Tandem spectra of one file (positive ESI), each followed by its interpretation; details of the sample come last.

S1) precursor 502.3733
57.0701;188 [C4H9+]
71.0854;464 [C5H11+]
85.1010;280 [C6H13+]
87.0439;87 [C4H7O2+]
89.0595;999
121.0645;432 [C8H9O+]
133.0857;662
147.0802;95 [C10H11O+]
165.0907;353 [C10H13O2+]
177.1119;185
209.1167;135 [C12H17O3+]
247.2052;227 [C17H27O+]
271.1531;48 [C14H23O5+]
291.2312;320
359.2055;450 [C18H31O7+ (loss of C9H21N)]
360.2093;51
485.3463;286 [C27H49O7+ (loss of NH3)]
486.3495;54
Result: [M+NH4]+ of C27H48O7; a weak lead is CCCCCCCCCc1ccc(OCCOCCOCCOCCOCCOCCO)cc1 or something close to it. Likely class: Benzene and substituted derivatives. tR 7.1 min.
Ranked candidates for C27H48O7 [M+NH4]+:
  CCCCCCC(C)(C)c1ccc(OCCOCCOCCOCCOCCOCCO)cc1 0.21
  CCCCCCCCCc1ccc(OCCOCCOCCOCCOCCOCCO)cc1 0.14
  other 0.65

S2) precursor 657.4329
59.0605;11
95.0853;11
315.1924;49 [C18H28NaO3+]
329.1711;29 [C18H26NaO4+]
329.2092;13
333.2029;34 [C18H30NaO4+]
345.2018;12
347.1826;16 [C18H28NaO5+]
347.2184;317 [C19H32NaO4+]
348.2219;33
373.2328;17
621.4106;56
625.4013;11
639.4220;337 [C37H60NaO7+ (loss of H2O)]
640.4261;73
657.4332;999 [C37H62NaO8+ (precursor)]
Result: Ion C37H62NaO8+, likely [M+Na]+ of C37H62O8; structure open. tR 7.1 min.

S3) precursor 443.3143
69.0699;185 [C5H9+]
71.0491;999 [C4H7O+]
71.0855;58 [C5H11+]
81.0698;113 [C6H9+]
83.0854;106 [C6H11+]
93.0697;56 [C7H9+]
95.0853;143 [C7H11+]
107.0853;74 [C8H11+]
109.1010;82 [C8H13+]
123.1166;204 [C9H15+]
132.0442;408
141.1271;66 [C9H17O+]
150.0547;986
151.0581;60
285.1844;95 [C19H25O2+ (loss of C9H18O2)]
407.2932;65 [C28H39O2+ (loss of 2 H2O)]
425.3034;109 [C28H41O3+ (loss of H2O)]
443.3158;136 [C28H43O4+ (precursor)]
Result: Ion C28H43O4+, likely [M+H]+ of C28H42O4; structure open. tR 7.1 min.

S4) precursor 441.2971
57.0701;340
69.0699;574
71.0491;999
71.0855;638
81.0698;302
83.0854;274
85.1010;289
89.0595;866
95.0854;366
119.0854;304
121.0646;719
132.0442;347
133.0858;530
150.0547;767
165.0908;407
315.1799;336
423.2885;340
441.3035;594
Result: Small ions: 165.0908 C10H13O2+, 133.0858 C6H13O3+, 121.0646 C8H9O+, 119.0854 C9H11+, 95.0854 C7H11+, 89.0595 C4H9O2+, 85.1010 C6H13+, 83.0854 C6H11+, 81.0698 C6H9+, 71.0855 C5H11+, 71.0491 C4H7O+, 69.0699 C5H9+, 57.0701 C4H9+. Commonly read as 133.0858 (polyethylene glycol unit), 89.0595 (polyethylene glycol unit), though other structures fit. tR 7.1 min.

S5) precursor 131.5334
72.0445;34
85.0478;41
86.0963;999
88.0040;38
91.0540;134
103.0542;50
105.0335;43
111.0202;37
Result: Unknown. tR 7.1 min.

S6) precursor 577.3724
57.0701;60 [C4H9+]
67.0543;53 [C5H7+]
101.0596;111 [C5H9O2+]
101.0961;77 [C6H13O+]
109.1011;101 [C8H13+]
119.0702;56 [C5H11O3+]
135.0803;999 [C9H11O+]
136.0837;52
173.0959;396 [C12H13O+]
175.1115;74 [C12H15O+]
175.1326;51 [C9H19O3+]
191.1063;78 [C12H15O2+]
195.0988;44
235.1322;62 [C14H19O3+]
253.1431;115 [C14H21O4+]
309.2055;764 [C18H29O4+]
310.2088;77
405.2241;274
Result: Ion C33H53O8+, likely [M+H]+ of C33H52O8; structure open. tR 7.2 min.
Ranked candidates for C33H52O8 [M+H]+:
  CCCCOCCOCC(O)COc1ccc(C(C)(C)c2ccc(OCC(O)COCCOCCCC)cc2)cc1 (in silico) 0.17
  other 0.83

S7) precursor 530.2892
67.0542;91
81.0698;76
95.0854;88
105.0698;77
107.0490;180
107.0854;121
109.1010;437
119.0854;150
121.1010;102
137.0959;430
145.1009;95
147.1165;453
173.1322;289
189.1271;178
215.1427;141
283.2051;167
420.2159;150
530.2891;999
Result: Ranked ion formulas (unconfirmed): C33H40NO5+ 0.89. If C33H40NO5+: main product ions: 420.2159 C26H30NO4+, 283.2051 C20H27O+, 215.1427 C15H19O+, 189.1271 C13H17O+, 173.1322 C13H17+, 147.1165 C11H15+, 145.1009 C11H13+, 137.0959 C9H13O+, 119.0854 C9H11+, 109.1010 C8H13+, 107.0854 C8H11+, 107.0490 C7H7O+, 105.0698 C8H9+, 95.0854 C7H11+, 81.0698 C6H9+, 67.0542 C5H7+. tR 7.2 min.

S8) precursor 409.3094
69.0699;676 [C5H9+]
81.0698;204 [C6H9+]
83.0854;274 [C6H11+]
95.0854;195 [C7H11+]
107.0853;212 [C8H11+]
109.1010;145 [C8H13+]
145.1009;163 [C11H13+]
147.1166;167 [C11H15+]
191.1064;178 [C12H15O2+]
267.1739;155 [C19H23O+ (loss of C9H18O)]
271.1689;165 [C18H23O2+ (loss of C10H18)]
283.1688;218 [C19H23O2+ (loss of C9H18)]
284.1765;506 [C19H24O2+•]
285.1831;198
362.2358;519
363.2386;223
391.2987;221 [C28H39O+ (loss of H2O)]
409.3094;999 [C28H41O2+ (precursor)]
Result: Tentative composition C28H41O2+. tR 7.2 min.

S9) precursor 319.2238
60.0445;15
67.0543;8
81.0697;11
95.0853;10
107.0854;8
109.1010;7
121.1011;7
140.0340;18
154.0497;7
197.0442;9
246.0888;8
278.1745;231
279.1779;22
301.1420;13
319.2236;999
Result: Composition C18H32NaO3+; not identified further. Another ion of the same compound would help confirm this. tR 7.2 min.

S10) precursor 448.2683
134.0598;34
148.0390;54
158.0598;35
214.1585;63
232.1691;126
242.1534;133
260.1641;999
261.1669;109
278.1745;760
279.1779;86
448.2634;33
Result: Ranked ion formulas (unconfirmed): C25H38NO6+ 0.72. If C25H38NO6+: peaks explained: 278.1745 C16H24NO3+, 260.1641 C16H22NO2+, 242.1534 C16H20NO+, 232.1691 C15H22NO+, 214.1585 C15H20N+, 148.0390 C8H6NO2+. tR 7.2 min.

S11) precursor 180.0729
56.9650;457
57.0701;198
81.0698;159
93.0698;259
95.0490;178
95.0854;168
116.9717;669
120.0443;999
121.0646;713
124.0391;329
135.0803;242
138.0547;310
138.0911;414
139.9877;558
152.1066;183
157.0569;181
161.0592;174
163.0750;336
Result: Small ions: 57.0701 C4H9+. tR 7.2 min.

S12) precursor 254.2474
57.0701;267 [C4H9+ (loss of C12H23NO)]
69.0698;381 [C5H9+ (loss of C11H23NO)]
71.0855;155 [C5H11+ (loss of C11H21NO)]
81.0698;217 [C6H9+ (loss of C10H23NO)]
83.0854;515 [C6H11+ (loss of C10H21NO)]
95.0854;198 [C7H11+ (loss of C9H21NO)]
97.0647;123 [C6H9O+ (loss of C10H23N)]
97.1010;381 [C7H13+ (loss of C9H19NO)]
100.0756;163 [C5H10NO+ (loss of C11H22)]
109.1010;153 [C8H13+ (loss of C8H19NO)]
111.1166;129 [C8H15+ (loss of C8H17NO)]
114.0911;167 [C6H12NO+ (loss of C10H20)]
121.1009;167
135.1166;208 [C10H15+ (loss of C6H17NO)]
149.1323;171
219.2104;362 [C16H27+ (loss of H2O + NH3)]
237.2209;278 [C16H29O+ (loss of NH3)]
254.2473;999 [C16H32NO+ (precursor)]
Result: Ion C16H32NO+, likely [M+H]+ of C16H31NO; structure open. Likely class: Fatty Acyls. tR 7.2 min.

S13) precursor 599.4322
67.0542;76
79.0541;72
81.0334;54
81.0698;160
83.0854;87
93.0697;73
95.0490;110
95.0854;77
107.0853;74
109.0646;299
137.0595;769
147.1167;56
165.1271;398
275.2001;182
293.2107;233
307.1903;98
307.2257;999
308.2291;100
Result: Small ions: 165.1271 C11H17O+, 147.1167 C11H15+, 137.0595 C8H9O2+, 109.0646 C7H9O+, 107.0853 C8H11+, 95.0854 C7H11+, 95.0490 C6H7O+, 93.0697 C7H9+, 83.0854 C6H11+, 81.0698 C6H9+, 81.0334 C5H5O+, 79.0541 C6H7+, 67.0542 C5H7+. Ranked ion formulas (unconfirmed): C34H63O6S+ 0.10. tR 7.2 min.

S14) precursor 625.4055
315.1924;561 [C18H28NaO3+]
316.1956;66
333.2029;46 [C18H30NaO4+]
341.2080;21
607.3957;227 [C36H56NaO6+ (loss of H2O)]
608.3998;47
625.4056;999 [C36H58NaO7+ (precursor)]
Result: Tentative composition C36H58NaO7+. tR 7.3 min.

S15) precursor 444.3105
67.0543;51 [C5H7+]
69.0699;130 [C5H9+]
81.0698;98 [C6H9+]
83.0854;53 [C6H11+]
95.0854;94 [C7H11+]
109.1010;57 [C8H13+]
119.0490;52 [C8H7O+]
120.0807;54 [C8H10N+]
123.0439;57 [C7H7O2+]
132.0442;413 [C8H6NO+]
136.0755;809 [C8H10NO+]
150.0547;999 [C8H8NO2+]
151.0584;51
165.0544;545 [C9H9O3+]
182.0809;919 [C9H12NO3+]
193.0833;102
400.1848;115
426.2614;80
Result: A weak lead: FA 18:2 amide of tyrosine, C27H41NO4, [M+H]+. tR 7.3 min.

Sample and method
Sample origin: Alternaria
Instrument: Q Exactive
This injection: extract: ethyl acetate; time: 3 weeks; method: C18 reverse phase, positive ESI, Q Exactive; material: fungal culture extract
Study: Chemical and Genetic Fungal Diversity
